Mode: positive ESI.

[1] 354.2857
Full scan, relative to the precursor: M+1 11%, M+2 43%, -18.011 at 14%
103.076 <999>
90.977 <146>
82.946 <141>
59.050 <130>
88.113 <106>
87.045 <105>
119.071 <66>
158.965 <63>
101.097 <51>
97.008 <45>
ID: [M+NH4]+ of C17H36O6; best candidate, uncertain: CCCCOCCOCCOCOCCOCCOCCCC. tR 1632 s. CE 27.5.
Structure candidates for C17H36O6 [M+NH4]+, most likely first: CCCCOCCOCCOCOCCOCCOCCCC, p=0.61; none of these, p=0.39
Peak assignments: m/z 119.071 C5H11O3+; m/z 103.076 C5H11O2+; m/z 101.097 C6H13O+; m/z 87.045 C4H7O2+; m/z 59.050 C3H7O+

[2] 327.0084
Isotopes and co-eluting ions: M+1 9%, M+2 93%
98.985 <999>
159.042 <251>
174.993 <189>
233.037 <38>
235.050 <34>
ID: Best ion formula, uncertain: C9H19Cl3O4P+. tR 1633 s. CE 27.5.

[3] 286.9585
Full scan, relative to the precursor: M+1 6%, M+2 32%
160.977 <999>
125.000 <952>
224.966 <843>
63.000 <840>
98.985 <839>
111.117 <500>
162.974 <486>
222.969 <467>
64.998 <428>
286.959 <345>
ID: C6H12Cl3O4P, seen as [M+H]+; assigned to Tris(2-chloroethyl) phosphate, O=P(OCCCl)(OCCCl)OCCCl. The selected precursor is its M+2 isotope peak. tR 1633 s. CE 27.5.

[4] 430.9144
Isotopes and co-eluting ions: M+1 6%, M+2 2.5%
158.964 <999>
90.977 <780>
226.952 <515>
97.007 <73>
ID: Likely salt cluster ion: C6H6O12Na7+. tR 1634 s. CE 27.5.

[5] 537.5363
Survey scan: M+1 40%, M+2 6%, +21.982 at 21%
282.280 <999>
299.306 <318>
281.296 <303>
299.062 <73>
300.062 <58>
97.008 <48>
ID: Likely N-[2-(hexadecanoylamino)ethyl]hexadecanamide, CCCCCCCCCCCCCCCC(=O)NCCNC(=O)CCCCCCCCCCCCCCC or a close isomer (C34H68N2O2, [M+H]+). tR 1634 s. CE 27.5.
Structure candidates for C34H68N2O2 [M+H]+, most likely first: N-[2-(hexadecanoylamino)ethyl]hexadecanamide, CCCCCCCCCCCCCCCC(=O)NCCNC(=O)CCCCCCCCCCCCCCC, p=0.73; 2-hexyl-N-[2-(2-hexyldecanoylamino)ethyl]decanamide, CCCCCCCCC(CCCCCC)C(=O)NCCNC(=O)C(CCCCCC)CCCCCCCC, p=0.04; none of these, p=0.23
Peak assignments: m/z 299.306 C18H39N2O+; m/z 282.280 C18H36NO+; m/z 281.296 C18H37N2+

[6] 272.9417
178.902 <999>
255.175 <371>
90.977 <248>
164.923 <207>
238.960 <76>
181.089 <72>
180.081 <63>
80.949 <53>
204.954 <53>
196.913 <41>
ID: Reads as inorganic or metal-containing ion. The spectrum may be mixed. tR 1635 s. CE 27.5.

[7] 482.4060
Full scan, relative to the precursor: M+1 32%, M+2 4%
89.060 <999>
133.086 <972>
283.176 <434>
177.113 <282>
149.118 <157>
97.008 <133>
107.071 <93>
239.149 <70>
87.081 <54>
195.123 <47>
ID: Likely formula C25H52O7 ([M+NH4]+, ion C25H56NO7+). tR 1636 s. CE 27.5.
Structure candidates for C25H52O7 [M+NH4]+, most likely first: CCCCCCCCCCCCCOCCOCCOCCOCCOCCOCCO, p=0.27; CCCCCCCCCCCC(C)OCCOCCOCCOCCOCCOCCO (in silico), p=0.08; none of these, p=0.65
Peak assignments: m/z 283.176 C12H27O7+; m/z 239.149 C10H23O6+; m/z 195.123 C8H19O5+; m/z 149.118 C7H17O3+; m/z 107.071 C4H11O3+; m/z 87.081 C5H11O+

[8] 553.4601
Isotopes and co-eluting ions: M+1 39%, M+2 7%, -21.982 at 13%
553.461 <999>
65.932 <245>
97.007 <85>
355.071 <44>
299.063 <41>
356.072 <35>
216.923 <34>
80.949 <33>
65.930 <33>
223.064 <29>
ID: The ion is C35H62NaO3+. This ion alone may not settle the call. tR 1636 s. CE 27.5.

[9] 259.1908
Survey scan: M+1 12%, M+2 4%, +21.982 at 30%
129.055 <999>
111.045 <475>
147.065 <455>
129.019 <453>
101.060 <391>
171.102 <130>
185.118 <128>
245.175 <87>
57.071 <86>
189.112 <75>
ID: Likely formula C14H26O4 ([M+H]+, ion C14H27O4+). Class: Fatty Acyls. tR 1637 s. CE 27.5.
Structure candidates for C14H26O4 [M+H]+, most likely first: Diisobutyl adipate, CC(C)COC(=O)CCCCC(=O)OCC(C)C, p=0.30; dibutyladipate, CCCCOC(=O)CCCCC(=O)OCCCC, p=0.21; none of these, p=0.49
Peak assignments: m/z 245.175 C13H25O4+ (loss of CH2); m/z 189.112 C9H17O4+ (loss of C5H10); m/z 185.118 C10H17O3+ (loss of C4H10O); m/z 171.102 C9H15O3+ (loss of C5H12O); m/z 147.065 C6H11O4+; m/z 129.055 C6H9O3+; m/z 111.045 C6H7O2+; m/z 101.060 C5H9O2+; m/z 57.071 C4H9+

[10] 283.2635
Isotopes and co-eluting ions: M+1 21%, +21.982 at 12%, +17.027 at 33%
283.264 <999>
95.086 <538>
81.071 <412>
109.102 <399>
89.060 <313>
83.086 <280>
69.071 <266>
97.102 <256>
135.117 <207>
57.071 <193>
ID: Likely formula C18H34O2 ([M+H]+, ion C18H35O2+). tR 1637 s. CE 27.5.
Peak assignments: m/z 283.264 C18H35O2+ (precursor); m/z 135.117 C10H15+; m/z 109.102 C8H13+; m/z 97.102 C7H13+; m/z 95.086 C7H11+; m/z 83.086 C6H11+; m/z 81.071 C6H9+; m/z 69.071 C5H9+; m/z 57.071 C4H9+

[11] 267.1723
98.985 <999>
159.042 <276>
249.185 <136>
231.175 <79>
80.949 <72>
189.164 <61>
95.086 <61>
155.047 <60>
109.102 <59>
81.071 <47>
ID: [M+H]+ of C12H27O4P; best candidate, uncertain: Tributyl phosphate, CCCCOP(=O)(OCCCC)OCCCC. This scan alone may not settle the call. The spectrum may be mixed. tR 1637 s. CE 27.5.
Structure candidates for C12H27O4P [M+H]+, most likely first: Tributyl phosphate, CCCCOP(=O)(OCCCC)OCCCC, p=0.54; Triisobutyl phosphate, CC(C)COP(=O)(OCC(C)C)OCC(C)C, p=0.08; none of these, p=0.38
Peak assignments: m/z 155.047 C4H12O4P+; m/z 109.102 C8H13+; m/z 98.985 H4O4P+; m/z 95.086 C7H11+; m/z 81.071 C6H9+

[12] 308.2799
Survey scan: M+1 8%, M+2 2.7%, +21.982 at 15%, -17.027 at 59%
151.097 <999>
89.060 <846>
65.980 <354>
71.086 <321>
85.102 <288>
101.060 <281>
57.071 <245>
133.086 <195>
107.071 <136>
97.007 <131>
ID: [M+NH4]+ of C16H34O4; a weak lead is 2-[2-(2-decoxyethoxy)ethoxy]ethanol, CCCCCCCCCCOCCOCCOCCO or something close to it. Class: Organooxygen compounds. tR 1637 s. CE 27.5.
Structure candidates for C16H34O4 [M+NH4]+, most likely first: 2-[2-(2-decoxyethoxy)ethoxy]ethanol, CCCCCCCCCCOCCOCCOCCO, p=0.39; 2-[2-(2-decan-2-yloxyethoxy)ethoxy]ethanol, CCCCCCCCC(C)OCCOCCOCCO, p=0.18; none of these, p=0.43
Peak assignments: m/z 151.097 C6H15O4+; m/z 107.071 C4H11O3+; m/z 101.060 C5H9O2+; m/z 85.102 C6H13+; m/z 71.086 C5H11+; m/z 57.071 C4H9+

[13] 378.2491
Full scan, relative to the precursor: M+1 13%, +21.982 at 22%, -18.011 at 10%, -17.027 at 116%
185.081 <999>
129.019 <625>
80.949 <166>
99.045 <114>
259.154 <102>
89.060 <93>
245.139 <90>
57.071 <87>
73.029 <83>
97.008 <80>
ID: [M+NH4]+ of C18H32O7, probably Tributyl citrate, CCCCOC(=O)CC(O)(CC(=O)OCCCC)C(=O)OCCCC. Class: Carboxylic acids and derivatives. tR 1637 s. CE 27.5.
Structure candidates for C18H32O7 [M+NH4]+, most likely first: Tributyl citrate, CCCCOC(=O)CC(O)(CC(=O)OCCCC)C(=O)OCCCC, p=0.78; tris(2-methylpropyl) 2-hydroxypropane-1,2,3-tricarboxylate, CC(C)COC(=O)CC(O)(CC(=O)OCC(C)C)C(=O)OCC(C)C, p=0.05; none of these, p=0.17
Peak assignments: m/z 259.154 C13H23O5+; m/z 245.139 C12H21O5+ (*C(O)(CC(=O)OCCCC)C(=O)OCCCC); m/z 185.081 C9H13O4+; m/z 129.019 C5H5O4+; m/z 99.045 C5H7O2+; m/z 89.060 C4H9O2+; m/z 73.029 C3H5O2+; m/z 57.071 C4H9+ (*CCCC)

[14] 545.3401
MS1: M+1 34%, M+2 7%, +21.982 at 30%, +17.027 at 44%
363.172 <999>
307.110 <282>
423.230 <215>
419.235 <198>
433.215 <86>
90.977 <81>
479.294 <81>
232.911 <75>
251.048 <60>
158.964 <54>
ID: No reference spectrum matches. Formula candidates: C32H50O5P+ (score 0.36, explains 68%). tR 1637 s. CE 27.5.

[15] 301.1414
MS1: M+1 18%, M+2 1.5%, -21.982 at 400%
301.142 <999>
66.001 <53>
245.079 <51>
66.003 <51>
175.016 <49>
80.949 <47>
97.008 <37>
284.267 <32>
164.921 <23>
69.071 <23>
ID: Best ion formula, uncertain: C16H22NaO4+. This scan alone may not settle the call. tR 1639 s. CE 27.5.

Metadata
Organism or sample type: Homo sapiens
Instrument: Thermo Q Exactive Orbitrap
Sample: treatment: adipogenic differentiation cocktail; time: day 12; material: Adipocyte spheroids; method: ACN phase; reversed phase C18; positive mode; extract: ACN phase; strain: TERT-hWA
Study: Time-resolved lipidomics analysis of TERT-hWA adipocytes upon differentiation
